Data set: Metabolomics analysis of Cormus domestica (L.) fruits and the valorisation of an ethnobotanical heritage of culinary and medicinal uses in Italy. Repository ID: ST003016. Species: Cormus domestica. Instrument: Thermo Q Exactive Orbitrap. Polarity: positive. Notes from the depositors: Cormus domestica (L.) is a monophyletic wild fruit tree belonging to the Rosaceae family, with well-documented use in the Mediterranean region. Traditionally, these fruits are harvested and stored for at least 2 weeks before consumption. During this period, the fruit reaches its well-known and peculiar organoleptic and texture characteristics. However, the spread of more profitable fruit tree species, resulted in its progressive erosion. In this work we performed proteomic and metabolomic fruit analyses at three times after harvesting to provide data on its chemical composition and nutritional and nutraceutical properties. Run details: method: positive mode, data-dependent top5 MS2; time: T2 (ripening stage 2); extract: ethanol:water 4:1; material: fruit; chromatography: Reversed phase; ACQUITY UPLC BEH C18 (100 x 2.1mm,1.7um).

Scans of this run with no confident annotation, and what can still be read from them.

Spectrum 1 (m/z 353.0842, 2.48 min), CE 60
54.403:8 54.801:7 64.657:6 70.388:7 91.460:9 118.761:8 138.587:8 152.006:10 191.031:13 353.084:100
Ion formula probably C14H18NaO9+. This scan alone may not settle the call.

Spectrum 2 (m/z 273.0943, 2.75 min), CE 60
54.059:7 59.941:8 69.034:8[C4H5O+] 80.869:8 85.029:11[C4H5O2+] 95.086:13[C7H11+] 185.042:100[C6H10NaO5+ (C4H8O2 lost)] 185.191:9 190.784:9 273.095:100[C10H18NaO7+ precursor]
Ion formula probably C10H18NaO7+. This scan alone may not settle the call.

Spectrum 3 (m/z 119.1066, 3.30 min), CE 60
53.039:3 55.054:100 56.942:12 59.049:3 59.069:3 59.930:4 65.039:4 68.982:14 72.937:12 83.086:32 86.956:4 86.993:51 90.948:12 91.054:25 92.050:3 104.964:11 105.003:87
C6H15O2+; most likely C6H14O2 as [M+H]+. No structure assigned. Some main peaks are unassigned, so the spectrum may be mixed. The spectrum may be mixed.

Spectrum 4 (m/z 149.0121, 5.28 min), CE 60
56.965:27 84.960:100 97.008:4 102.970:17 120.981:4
Likely calcium adduct ion: CaC3H9O4+.

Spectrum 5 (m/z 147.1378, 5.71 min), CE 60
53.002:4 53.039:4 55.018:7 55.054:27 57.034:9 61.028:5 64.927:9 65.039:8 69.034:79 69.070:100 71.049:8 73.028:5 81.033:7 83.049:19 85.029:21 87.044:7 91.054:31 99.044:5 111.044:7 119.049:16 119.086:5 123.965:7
C8H19O2+; most likely C8H18O2 as [M+H]+. No structure assigned. The spectrum may be mixed.

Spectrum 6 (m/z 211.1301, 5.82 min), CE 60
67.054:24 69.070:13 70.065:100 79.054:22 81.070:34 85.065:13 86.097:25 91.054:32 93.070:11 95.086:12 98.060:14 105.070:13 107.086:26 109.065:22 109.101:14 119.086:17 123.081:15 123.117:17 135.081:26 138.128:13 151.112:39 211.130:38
Fragments with one fitting formula: 138.128 C9H16N+, 135.081 C9H11O+, 86.097 C5H12N+, 85.065 C5H9O+, 69.070 C5H9+. Commonly read as 86.097 (leucine or isoleucine immonium), though other structures fit. Formula: undetermined. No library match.

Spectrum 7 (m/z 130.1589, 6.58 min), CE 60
55.054:12[C4H7+ (C4H13N lost)] 56.058:15 57.070:33[C4H9+ (C4H11N lost)] 57.935:4 58.943:3 69.033:2 69.070:37[C5H9+ (C3H11N lost)] 70.073:63 74.096:27[C4H12N+ (C4H8 lost)] 84.044:10 84.081:8 116.972:9 117.980:6 130.159:100[C8H20N+ precursor]
Ion formula probably C8H20N+. The spectrum may be mixed.

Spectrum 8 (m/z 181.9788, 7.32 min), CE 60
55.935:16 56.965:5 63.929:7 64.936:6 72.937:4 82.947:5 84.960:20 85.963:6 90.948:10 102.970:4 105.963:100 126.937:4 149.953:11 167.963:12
Reads as inorganic or metal-containing ion.

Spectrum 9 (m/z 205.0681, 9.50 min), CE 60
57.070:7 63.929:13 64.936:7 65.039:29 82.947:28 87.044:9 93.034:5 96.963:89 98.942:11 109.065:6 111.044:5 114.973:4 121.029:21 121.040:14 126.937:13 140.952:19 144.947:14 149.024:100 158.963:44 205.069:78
The ion is C6H14NaO6+. This ion alone may not settle the call. Some main peaks are unassigned, so the spectrum may be mixed.

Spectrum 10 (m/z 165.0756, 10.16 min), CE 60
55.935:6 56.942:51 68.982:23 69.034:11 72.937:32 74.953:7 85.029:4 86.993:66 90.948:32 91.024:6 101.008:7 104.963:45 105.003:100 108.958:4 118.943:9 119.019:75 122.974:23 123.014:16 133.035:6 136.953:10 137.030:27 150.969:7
C6H13O5+; most likely C6H12O5 as [M+H]+. No structure assigned. Some main peaks are unassigned, so the spectrum may be mixed. The spectrum may be mixed.

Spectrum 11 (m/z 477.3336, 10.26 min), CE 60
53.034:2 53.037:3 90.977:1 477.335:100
Ion formula probably C30H46NaO3+. This ion alone may not settle the call.

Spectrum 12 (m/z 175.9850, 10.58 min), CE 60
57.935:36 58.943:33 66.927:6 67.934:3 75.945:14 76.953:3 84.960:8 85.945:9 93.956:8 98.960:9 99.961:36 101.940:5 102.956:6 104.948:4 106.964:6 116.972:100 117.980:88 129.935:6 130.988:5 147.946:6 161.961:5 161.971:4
Reads as inorganic or metal-containing ion.

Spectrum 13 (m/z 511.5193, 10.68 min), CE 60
57.070:11[C4H9+] 88.076:23[C4H10NO+] 90.956:11 149.822:13 170.126:13 256.263:100[C16H34NO+] 259.723:15 383.433:18 479.350:55
Ion formula probably C32H67N2O2+.

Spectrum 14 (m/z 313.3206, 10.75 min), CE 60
55.054:22[C4H7+] 57.070:25[C4H9+] 67.054:37[C5H7+] 69.070:35[C5H9+] 71.085:11[C5H11+] 79.054:16[C6H7+] 81.031:20 81.070:35[C6H9+] 83.086:33[C6H11+] 85.101:13[C6H13+] 90.977:100 91.054:70[C7H7+] 93.070:12[C7H9+] 95.085:34[C7H11+] 97.102:18[C7H13+] 109.101:15[C8H13+] 121.102:10[C9H13+] 138.174:10 147.117:10[C11H15+] 149.023:10 197.988:11 255.112:11
Ion formula probably C19H41N2O+. This ion alone may not settle the call.

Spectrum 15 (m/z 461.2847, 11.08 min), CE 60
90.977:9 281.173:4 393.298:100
Formula: undetermined. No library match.

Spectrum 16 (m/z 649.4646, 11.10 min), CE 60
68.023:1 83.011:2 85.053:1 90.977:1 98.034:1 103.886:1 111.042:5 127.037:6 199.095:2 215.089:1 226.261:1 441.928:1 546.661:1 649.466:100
Ranked ion formulas (unconfirmed): C36H66NaO8+ (score 0.59, explains 63%). If right, neutral C36H66O8, [M+Na]+. Under C36H66NaO8+: assigned ions: 215.089 C8H16NaO5+, 199.095 C8H16NaO4+, 127.037 C4H8NaO3+, 111.042 C4H8NaO2+, 83.011 C2H4NaO2+. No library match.

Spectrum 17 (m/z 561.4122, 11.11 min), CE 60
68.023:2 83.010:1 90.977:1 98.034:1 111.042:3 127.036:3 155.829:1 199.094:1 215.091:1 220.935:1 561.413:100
Ranked ion formulas (unconfirmed): C32H58NaO6+ (score 0.23, explains 68%). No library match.

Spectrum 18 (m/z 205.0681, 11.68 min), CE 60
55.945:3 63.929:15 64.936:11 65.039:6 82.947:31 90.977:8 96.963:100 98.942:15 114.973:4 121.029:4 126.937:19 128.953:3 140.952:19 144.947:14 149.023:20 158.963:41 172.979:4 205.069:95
The ion is C6H14NaO6+. This ion alone may not settle the call. Some main peaks are unassigned, so the spectrum may be mixed.

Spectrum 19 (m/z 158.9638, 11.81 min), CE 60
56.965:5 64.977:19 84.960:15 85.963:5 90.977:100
Reads as inorganic or metal-containing ion.

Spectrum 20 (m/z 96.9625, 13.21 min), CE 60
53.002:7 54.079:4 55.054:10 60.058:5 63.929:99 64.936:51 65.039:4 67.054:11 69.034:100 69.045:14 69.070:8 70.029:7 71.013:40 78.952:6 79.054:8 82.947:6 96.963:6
Neutral losses: CH4O to 64.936. Formula: undetermined. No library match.

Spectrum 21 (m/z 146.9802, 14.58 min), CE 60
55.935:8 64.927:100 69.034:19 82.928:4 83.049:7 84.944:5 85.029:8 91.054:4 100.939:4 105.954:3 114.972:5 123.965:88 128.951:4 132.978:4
Reads as inorganic or metal-containing ion. The spectrum may be mixed.
